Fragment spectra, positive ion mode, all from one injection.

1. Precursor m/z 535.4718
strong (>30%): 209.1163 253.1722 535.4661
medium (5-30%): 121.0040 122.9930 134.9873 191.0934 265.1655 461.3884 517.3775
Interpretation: Ion formula C34H63O4+; adduct and structure open. This scan alone may not settle the call. Much of the strong signal is not assigned to this ion. Retention time: 13.6 min.

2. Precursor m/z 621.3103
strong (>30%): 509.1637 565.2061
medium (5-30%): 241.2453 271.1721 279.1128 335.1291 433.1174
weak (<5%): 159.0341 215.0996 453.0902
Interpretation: Ion formula C33H51O7P2+; adduct and structure open. This scan alone may not settle the call. Much of the strong signal is not assigned to this ion. Retention time: 13.7 min.

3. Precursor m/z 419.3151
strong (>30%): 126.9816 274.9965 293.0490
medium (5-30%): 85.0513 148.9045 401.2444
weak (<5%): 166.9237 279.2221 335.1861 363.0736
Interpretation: Ion formula C26H43O4+; adduct and structure open. This scan alone may not settle the call. Much of the strong signal is not assigned to this ion. Retention time: 13.7 min.

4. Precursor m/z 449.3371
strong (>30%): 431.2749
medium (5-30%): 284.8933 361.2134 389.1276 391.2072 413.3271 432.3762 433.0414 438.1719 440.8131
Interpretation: Best ion formula, uncertain: C26H45N2O4+. This scan alone may not settle the call. Much of the strong signal is not assigned to this ion. Retention time: 13.9 min.

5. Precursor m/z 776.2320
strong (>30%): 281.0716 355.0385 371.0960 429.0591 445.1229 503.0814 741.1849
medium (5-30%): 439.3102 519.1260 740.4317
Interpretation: Reads as siloxane background ion. This scan alone may not settle the call. Retention time: 13.9 min.

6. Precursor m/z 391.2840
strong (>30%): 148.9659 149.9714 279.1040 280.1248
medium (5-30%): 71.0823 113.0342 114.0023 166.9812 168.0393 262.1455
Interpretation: Best ion formula, uncertain: C24H39O4+. This scan alone may not settle the call. Much of the strong signal is not assigned to this ion. Retention time: 13.9 min.

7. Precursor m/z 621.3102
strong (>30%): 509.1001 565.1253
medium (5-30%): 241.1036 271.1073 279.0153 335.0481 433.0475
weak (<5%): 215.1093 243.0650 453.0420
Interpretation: Ion formula C33H51O7P2+; adduct and structure open. This scan alone may not settle the call. Much of the strong signal is not assigned to this ion. Retention time: 14.0 min.

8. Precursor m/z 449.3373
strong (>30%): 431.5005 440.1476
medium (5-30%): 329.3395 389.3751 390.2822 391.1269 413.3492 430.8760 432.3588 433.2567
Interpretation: Best ion formula, uncertain: C26H45N2O4+. This scan alone may not settle the call. Much of the strong signal is not assigned to this ion. Retention time: 14.1 min.

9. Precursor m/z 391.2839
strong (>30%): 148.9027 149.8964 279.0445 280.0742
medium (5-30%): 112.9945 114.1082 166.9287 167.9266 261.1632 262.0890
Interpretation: Best ion formula, uncertain: C24H39O4+. This scan alone may not settle the call. Much of the strong signal is not assigned to this ion. Retention time: 14.1 min.

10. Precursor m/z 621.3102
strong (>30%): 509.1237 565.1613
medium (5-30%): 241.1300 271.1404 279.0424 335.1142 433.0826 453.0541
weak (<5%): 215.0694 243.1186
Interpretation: Ion formula C33H51O7P2+; adduct and structure open. This scan alone may not settle the call. Much of the strong signal is not assigned to this ion. Retention time: 14.1 min.

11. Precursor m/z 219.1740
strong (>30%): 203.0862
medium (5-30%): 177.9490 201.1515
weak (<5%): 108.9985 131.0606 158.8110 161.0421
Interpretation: Best ion formula, uncertain: C15H23O+. This scan alone may not settle the call. Much of the strong signal is not assigned to this ion. Retention time: 14.2 min.

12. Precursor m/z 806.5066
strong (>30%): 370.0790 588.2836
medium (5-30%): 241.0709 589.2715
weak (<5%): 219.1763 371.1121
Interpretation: C48H69N3NaO6+; most likely C48H69N3O6 as [M+Na]+. No structure assigned. This scan alone may not settle the call. Retention time: 14.2 min.
Fragment ions: 241.0709 C11H13O6+; 370.0790 C19H13N3NaO4+
Structure candidates for C48H69N3O6 [M+Na]+, most likely first: Irganox 3114, CC(C)(C)c1cc(Cn2c(=O)n(Cc3cc(C(C)(C)C)c(O)c(C(C)(C)C)c3)c(=O)n(Cc3cc(C(C)(C)C)c(O)c(C(C)(C)C)c3)c2=O)cc(C(C)(C)C)c1O: 0.30; none of these: 0.70

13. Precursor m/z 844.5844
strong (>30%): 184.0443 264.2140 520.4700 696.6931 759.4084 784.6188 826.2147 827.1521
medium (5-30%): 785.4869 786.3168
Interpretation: Best ion formula, uncertain: C49H83NO8P+. Much of the strong signal is not assigned to this ion. Retention time: 14.3 min.

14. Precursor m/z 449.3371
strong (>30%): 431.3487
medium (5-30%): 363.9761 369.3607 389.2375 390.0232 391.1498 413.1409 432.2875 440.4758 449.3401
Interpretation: Best ion formula, uncertain: C26H45N2O4+. This scan alone may not settle the call. Much of the strong signal is not assigned to this ion. Retention time: 14.4 min.

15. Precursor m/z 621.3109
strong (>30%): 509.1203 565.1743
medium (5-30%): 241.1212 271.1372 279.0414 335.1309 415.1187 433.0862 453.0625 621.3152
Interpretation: Ion formula C33H51O7P2+; adduct and structure open. This scan alone may not settle the call. Much of the strong signal is not assigned to this ion. Retention time: 14.4 min.

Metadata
Sample origin: Homo sapiens
MS platform: LTQ Velos ETD
Method: LC-MS/MS lipidomics positive mode
Clinical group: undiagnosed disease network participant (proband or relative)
Material: blood plasma
Data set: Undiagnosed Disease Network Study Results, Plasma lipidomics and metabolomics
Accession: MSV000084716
